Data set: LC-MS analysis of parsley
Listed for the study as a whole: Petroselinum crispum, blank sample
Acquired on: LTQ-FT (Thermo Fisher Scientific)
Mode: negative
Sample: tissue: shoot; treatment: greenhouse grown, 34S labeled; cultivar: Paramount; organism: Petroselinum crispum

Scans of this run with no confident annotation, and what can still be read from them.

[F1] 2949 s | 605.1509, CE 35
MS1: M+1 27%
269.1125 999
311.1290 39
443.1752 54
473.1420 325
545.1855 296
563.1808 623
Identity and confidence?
Best ion formula, uncertain: C28H29O15-. A better scan would help confirm this. Some main peaks are unassigned, so the spectrum may be mixed.

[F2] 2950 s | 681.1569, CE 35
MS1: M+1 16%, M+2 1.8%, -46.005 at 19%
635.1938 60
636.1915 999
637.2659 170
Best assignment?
Best ion formula, uncertain: C30H31O18-. What was isolated is the M+2 isotope of that ion.

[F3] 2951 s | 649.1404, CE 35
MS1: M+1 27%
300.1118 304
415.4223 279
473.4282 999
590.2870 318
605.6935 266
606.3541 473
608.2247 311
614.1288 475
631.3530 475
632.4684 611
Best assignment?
Best ion formula, uncertain: C29H29O17-. Some main peaks are unassigned, so the spectrum may be mixed.

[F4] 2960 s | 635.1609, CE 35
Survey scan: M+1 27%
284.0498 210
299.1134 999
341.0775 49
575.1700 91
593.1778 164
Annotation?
[M-H]- of C29H32O16; a weak lead is COc1ccc(-c2cc(=O)c3c(O)cc(OC4OC(COC(C)=O)C(O)C(O)C4OC4OCC(O)(CO)C4O)cc3o2)cc1O or something close to it. Likely class: Flavonoids. A better scan would help confirm this.
Peaks: m/z 299.1134 C14H19O7-

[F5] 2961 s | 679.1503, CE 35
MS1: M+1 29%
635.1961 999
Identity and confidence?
Ion formula C30H31O18-; adduct and structure open. A better scan would help confirm this. Some main peaks are unassigned, so the spectrum may be mixed.

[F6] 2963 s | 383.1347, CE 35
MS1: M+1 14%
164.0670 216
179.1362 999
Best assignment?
Ion formula C18H23O9-; adduct and structure open. A better scan would help confirm this. Some main peaks are unassigned, so the spectrum may be mixed.

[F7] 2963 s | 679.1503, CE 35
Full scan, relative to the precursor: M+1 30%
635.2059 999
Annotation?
Ion formula C30H31O18-; adduct and structure open. A better scan would help confirm this. Some main peaks are unassigned, so the spectrum may be mixed.

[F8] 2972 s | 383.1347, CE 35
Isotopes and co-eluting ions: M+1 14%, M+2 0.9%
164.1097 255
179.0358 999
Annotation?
C18H23O9-; most likely C18H24O9 as [M-H]-. No structure assigned. A better scan would help confirm this.
Peaks: m/z 179.0358 C9H7O4-

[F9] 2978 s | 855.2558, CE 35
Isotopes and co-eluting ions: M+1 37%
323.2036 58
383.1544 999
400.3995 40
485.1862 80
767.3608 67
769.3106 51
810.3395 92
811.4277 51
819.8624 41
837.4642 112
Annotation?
Best ion formula, uncertain: C38H47O22-.
Peaks: m/z 383.1544 C15H27O11- | m/z 485.1862 C19H33O14-

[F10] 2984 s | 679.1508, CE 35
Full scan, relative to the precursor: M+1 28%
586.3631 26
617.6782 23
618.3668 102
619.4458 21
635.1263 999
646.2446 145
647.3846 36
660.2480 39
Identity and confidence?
Best ion formula, uncertain: C30H31O18-. A better scan would help confirm this.
Peaks: m/z 635.1263 C28H27O17- (loss of C2H4O)

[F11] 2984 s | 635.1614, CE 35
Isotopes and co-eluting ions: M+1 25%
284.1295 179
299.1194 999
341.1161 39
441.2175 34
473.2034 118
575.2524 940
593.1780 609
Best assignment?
Ion formula C29H31O16-; adduct and structure open. A better scan would help confirm this. Some main peaks are unassigned, so the spectrum may be mixed.

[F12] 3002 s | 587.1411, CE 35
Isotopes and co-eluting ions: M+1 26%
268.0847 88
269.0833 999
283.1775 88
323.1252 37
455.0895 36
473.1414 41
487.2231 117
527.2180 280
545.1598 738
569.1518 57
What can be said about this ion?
Ion formula C28H27O14-; adduct and structure open. Another ion of the same compound would help confirm this. Some main peaks are unassigned, so the spectrum may be mixed.

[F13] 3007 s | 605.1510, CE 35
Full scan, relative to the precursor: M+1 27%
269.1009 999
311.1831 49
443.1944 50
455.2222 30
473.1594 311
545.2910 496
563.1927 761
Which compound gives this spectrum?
Ion formula C28H29O15-; adduct and structure open. A better scan would help confirm this. Some main peaks are unassigned, so the spectrum may be mixed.

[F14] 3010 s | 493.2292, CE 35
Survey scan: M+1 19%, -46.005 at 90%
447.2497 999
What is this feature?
Best ion formula, uncertain: C22H37O12-. A better scan would help confirm this. Some main peaks are unassigned, so the spectrum may be mixed.

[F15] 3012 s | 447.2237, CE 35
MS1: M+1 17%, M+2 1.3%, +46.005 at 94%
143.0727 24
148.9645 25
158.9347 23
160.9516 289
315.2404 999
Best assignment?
Best ion formula, uncertain: C21H35O10-. Another ion of the same compound would help confirm this. Some main peaks are unassigned, so the spectrum may be mixed.
